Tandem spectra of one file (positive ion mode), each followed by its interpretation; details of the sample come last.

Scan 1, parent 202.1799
strong (>30%): 102.0914 [C5H12NO+ loss of C6H12O] 202.1803 [C11H24NO2+ (precursor)]
medium (5-30%): 62.0603 [C2H8NO+ loss of C9H16O] 79.0543 [C6H7+ loss of C5H17NO2] 85.0285 [C4H5O2+ loss of C7H19N] 93.0698 [C7H9+ loss of C4H15NO2] 95.0857 [C7H11+ loss of C4H13NO2] 102.0550 [C4H8NO2+ loss of C7H16] 118.0864 [C5H12NO2+ loss of C6H12] 119.0856 144.0808 147.0811 161.0597 162.0548 165.0911 166.0946 183.1017
weak (<5%): 81.0700 [C6H9+ loss of C5H15NO2] 105.0701 [C8H9+ loss of C3H15NO2] 137.0961 161.0007 161.0962
Annotation: Ion formula probably C11H24NO2+. Elutes at 374 s.
Candidates for C11H23NO2 [M+H]+, with the chance of each: 4-Hydroxy-1-(2-hydroxyethyl)-2,2,6,6-tetramethylpiperidine, CC1(C)CC(O)CC(C)(C)N1CCO, p=14%; something else, p=86%

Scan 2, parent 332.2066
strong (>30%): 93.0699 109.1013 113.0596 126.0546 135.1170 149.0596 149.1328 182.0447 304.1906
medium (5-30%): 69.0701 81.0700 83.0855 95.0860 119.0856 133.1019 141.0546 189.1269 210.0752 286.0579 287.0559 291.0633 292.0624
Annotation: Fragments with one fitting formula: 149.1328 C11H17+, 141.0546 C7H9O3+, 135.1170 C10H15+, 133.1019 C10H13+, 119.0856 C9H11+, 113.0596 C6H9O2+, 109.1013 C8H13+, 95.0860 C7H11+, 93.0699 C7H9+, 83.0855 C6H11+, 81.0700 C6H9+, 69.0701 C5H9+. Elutes at 381 s.

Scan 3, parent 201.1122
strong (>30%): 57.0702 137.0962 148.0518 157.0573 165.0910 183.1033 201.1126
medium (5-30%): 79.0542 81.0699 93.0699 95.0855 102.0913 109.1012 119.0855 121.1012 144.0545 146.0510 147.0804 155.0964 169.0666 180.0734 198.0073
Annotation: Ion C10H17O4+, likely [M+H]+ of C10H16O4; structure open. Elutes at 375 s.

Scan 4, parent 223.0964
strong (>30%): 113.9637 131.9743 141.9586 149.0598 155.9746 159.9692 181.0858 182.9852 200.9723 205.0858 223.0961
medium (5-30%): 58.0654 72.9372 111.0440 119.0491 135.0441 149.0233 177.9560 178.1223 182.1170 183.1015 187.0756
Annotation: Ion C12H15O4+, likely [M+H]+ of C12H14O4; structure open. Some main peaks are unassigned, so the spectrum may be mixed. Elutes at 374 s.

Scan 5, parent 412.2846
strong (>30%): 182.1176 [C10H16NO2+] 214.1073 412.2844 [C26H38NO3+ (precursor)]
medium (5-30%): 143.0856 [C11H11+] 170.1176 [C9H16NO2+] 196.0968 [C10H14NO3+] 196.1331 [C11H18NO2+] 213.1639 [C16H21+ loss of C10H17NO3] 215.1107 217.1950 [C16H25+ loss of C10H13NO3] 224.1642 [C13H22NO2+ loss of C13H16O] 225.1640 [C17H21+ loss of C9H17NO3] 231.1743 [C16H23O+ loss of C10H15NO2] 384.2898 [C25H38NO2+ loss of CO] 394.2737 [C26H36NO2+ loss of H2O]
weak (<5%): 95.0855 97.0649 109.1012 [C8H13+] 183.1211 201.1637 [C15H21+] 243.1742 [C17H23O+ loss of C9H15NO2] 395.2768
Annotation: Ion formula C26H38NO3+; adduct and structure open. Likely class: Prenol lipids. Elutes at 371 s.

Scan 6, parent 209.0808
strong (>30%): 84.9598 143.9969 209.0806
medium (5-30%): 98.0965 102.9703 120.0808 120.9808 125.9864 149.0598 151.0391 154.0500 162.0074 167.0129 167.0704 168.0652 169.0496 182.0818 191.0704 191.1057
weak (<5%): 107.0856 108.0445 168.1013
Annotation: Ion formula probably C11H13O4+. Some main peaks are unassigned, so the spectrum may be mixed. Elutes at 382 s.

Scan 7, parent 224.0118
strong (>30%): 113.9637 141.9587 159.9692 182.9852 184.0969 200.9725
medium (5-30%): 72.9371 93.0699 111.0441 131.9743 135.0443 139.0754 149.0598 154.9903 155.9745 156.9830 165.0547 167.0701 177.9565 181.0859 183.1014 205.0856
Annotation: Reads as iron adduct ion (FeC7H10N3O2+). Elutes at 376 s.

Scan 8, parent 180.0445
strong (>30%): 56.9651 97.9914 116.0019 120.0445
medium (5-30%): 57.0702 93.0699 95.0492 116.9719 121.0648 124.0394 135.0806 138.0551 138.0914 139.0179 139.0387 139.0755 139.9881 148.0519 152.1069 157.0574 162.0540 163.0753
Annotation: No confident match or formula. Elutes at 378 s.

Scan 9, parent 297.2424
strong (>30%): 67.0545 [C5H7+] 71.0856 [C5H11+] 81.0699 [C6H9+] 95.0856 [C7H11+] 99.0805 [C6H11O+ loss of C12H22O2] 109.1012 [C8H13+ loss of C10H20O3] 232.9279 250.9383 256.2635 279.2318 [C18H31O2+ loss of H2O]
medium (5-30%): 57.0701 [C4H9+] 69.0701 [C5H9+] 83.0855 [C6H11+] 93.0700 [C7H9+] 97.1011 [C7H13+] 107.0856 [C8H11+ loss of C10H22O3] 121.1010 [C9H13+ loss of C9H20O3] 125.0961 [C8H13O+ loss of C10H20O2] 135.1166 [C10H15+ loss of C8H18O3] 147.1167 [C11H15+ loss of C7H18O3] 183.1379 [C11H19O2+ loss of C7H14O] 261.2203 [C18H29O+ loss of 2 H2O]
Annotation: Ion formula C18H33O3+; adduct and structure open. Elutes at 371 s.

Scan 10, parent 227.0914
strong (>30%): 167.0703 [C9H11O3+ loss of C2H4O2] 227.0913 [C11H15O5+ (precursor)]
medium (5-30%): 90.9767 100.1121 183.0653 [C9H11O4+ loss of C2H4O] 185.1005
weak (<5%): 69.0699 83.0492 84.9597 95.0856 98.0965 135.1168 139.0756 162.0073 163.1116 163.9647 165.0547 168.0737 181.9511 186.9812 191.1070 209.1171
Annotation: Ion C11H15O5+, likely [M+H]+ of C11H14O5; structure open. Elutes at 380 s.

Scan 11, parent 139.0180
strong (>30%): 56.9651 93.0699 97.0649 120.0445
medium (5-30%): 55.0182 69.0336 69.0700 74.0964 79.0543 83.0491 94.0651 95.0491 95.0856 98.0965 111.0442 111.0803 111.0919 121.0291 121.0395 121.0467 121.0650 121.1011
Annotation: Reads as calcium adduct ion (CaC4H7N2O+). This scan alone may not settle the call. Elutes at 373 s.

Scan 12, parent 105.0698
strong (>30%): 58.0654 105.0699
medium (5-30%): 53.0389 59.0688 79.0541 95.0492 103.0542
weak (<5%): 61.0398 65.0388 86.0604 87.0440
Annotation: Ion formula C8H9+; adduct and structure open. Elutes at 370 s.

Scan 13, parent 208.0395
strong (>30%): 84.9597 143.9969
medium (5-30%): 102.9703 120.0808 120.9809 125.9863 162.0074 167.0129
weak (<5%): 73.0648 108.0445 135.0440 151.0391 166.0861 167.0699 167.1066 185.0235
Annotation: Reads as calcium adduct ion (CaC7H10N3O2+). Elutes at 367 s.

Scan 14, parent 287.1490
strong (>30%): 113.0597 [C6H9O2+ loss of C8H14O4]
medium (5-30%): 69.0336 [C4H5O+] 165.0546
weak (<5%): 81.0699 93.0700 114.0629 133.1011 139.0388 205.0863 209.1326 231.1014 232.1095 269.0810
Annotation: Tentatively C=C(C)C(=O)OCCOCCOCCOC(=O)C(=C)C (C14H22O6, [M+H]+). Likely class: Carboxylic acids and derivatives. Elutes at 380 s.
Candidates for C14H22O6 [M+H]+, with the chance of each: C=C(C)C(=O)OCCOCCOCCOC(=O)C(=C)C, p=69%; something else, p=31%

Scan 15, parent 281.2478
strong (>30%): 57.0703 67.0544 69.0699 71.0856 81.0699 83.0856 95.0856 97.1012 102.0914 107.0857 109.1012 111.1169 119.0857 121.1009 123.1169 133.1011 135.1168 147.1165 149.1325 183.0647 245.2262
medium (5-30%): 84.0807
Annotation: Mass differences fit 2 H2O to 245.2262. Fragments with one fitting formula: 149.1325 C11H17+, 135.1168 C10H15+, 123.1169 C9H15+, 121.1009 C9H13+, 111.1169 C8H15+, 109.1012 C8H13+, 107.0857 C8H11+, 97.1012 C7H13+, 95.0856 C7H11+, 83.0856 C6H11+, 81.0699 C6H9+, 71.0856 C5H11+, 69.0699 C5H9+, 67.0544 C5H7+, 57.0703 C4H9+. Elutes at 369 s.

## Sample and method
Acquired on: Q Exactive
This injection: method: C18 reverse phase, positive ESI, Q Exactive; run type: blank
Study: Chemical and Genetic Fungal Diversity
Keywords: LCMS, ALTERNARIA
Accession: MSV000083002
